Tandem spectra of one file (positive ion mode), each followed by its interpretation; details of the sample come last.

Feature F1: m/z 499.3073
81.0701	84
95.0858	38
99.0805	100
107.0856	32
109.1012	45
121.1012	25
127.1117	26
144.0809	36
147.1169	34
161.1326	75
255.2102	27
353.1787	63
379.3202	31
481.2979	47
Tentative composition C30H43O6+. A better scan would help confirm this. Eluted at 4.3 min.
Peaks: 81.0701 C6H9+; 95.0858 C7H11+; 99.0805 C6H11O+; 107.0856 C8H11+; 109.1012 C8H13+; 127.1117 C8H15O+; 161.1326 C12H17+; 255.2102 C19H27+

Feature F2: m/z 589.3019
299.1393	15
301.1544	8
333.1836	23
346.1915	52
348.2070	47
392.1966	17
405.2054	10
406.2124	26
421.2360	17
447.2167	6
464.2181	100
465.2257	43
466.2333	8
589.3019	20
C33H41N4O6+; most likely C33H40N4O6 as [M+H]+. No structure assigned. Likely class: Tetrapyrroles and derivatives. Eluted at 4.3 min.
Peaks: 299.1393 C17H19N2O3+; 301.1544 C17H21N2O3+; 333.1836 C21H23N3O+•; 346.1915 C22H24N3O+; 348.2070 C22H26N3O+; 392.1966 C23H26N3O3+; 405.2054 C26H29O4+; 406.2124 C24H28N3O3+; 421.2360 C25H31N3O3+•; 447.2167 C28H31O5+; 464.2181 C26H30N3O5+; 465.2257 C26H31N3O5+•; 466.2333 C26H32N3O5+; 589.3019 C33H41N4O6+ precursor
Chance of each structure for C33H40N4O6 [M+H]+: CC=C1C(=CC2=NC(=Cc3[nH]c(CC4NC(=O)C(CC)=C4C)c(C)c3CCC(=O)O)C(CCC(=O)O)=C2C)NC(=O)C1C (in silico) (10%); none of these (90%)

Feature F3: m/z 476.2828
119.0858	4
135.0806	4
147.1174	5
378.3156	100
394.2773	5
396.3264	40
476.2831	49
Tentative composition C27H42NO4S+. Likely class: Steroids and steroid derivatives. Eluted at 4.4 min.
Peaks: 119.0858 C9H11+; 135.0806 C9H11O+; 378.3156 C27H40N+ (loss of H2O4S); 394.2773 C23H40NO2S+ (loss of C4H2O2); 396.3264 C27H42NO+ (loss of SO3); 476.2831 C27H42NO4S+ precursor

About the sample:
Source given for the study: environmental samples
Acquired on: Q Exactive
Study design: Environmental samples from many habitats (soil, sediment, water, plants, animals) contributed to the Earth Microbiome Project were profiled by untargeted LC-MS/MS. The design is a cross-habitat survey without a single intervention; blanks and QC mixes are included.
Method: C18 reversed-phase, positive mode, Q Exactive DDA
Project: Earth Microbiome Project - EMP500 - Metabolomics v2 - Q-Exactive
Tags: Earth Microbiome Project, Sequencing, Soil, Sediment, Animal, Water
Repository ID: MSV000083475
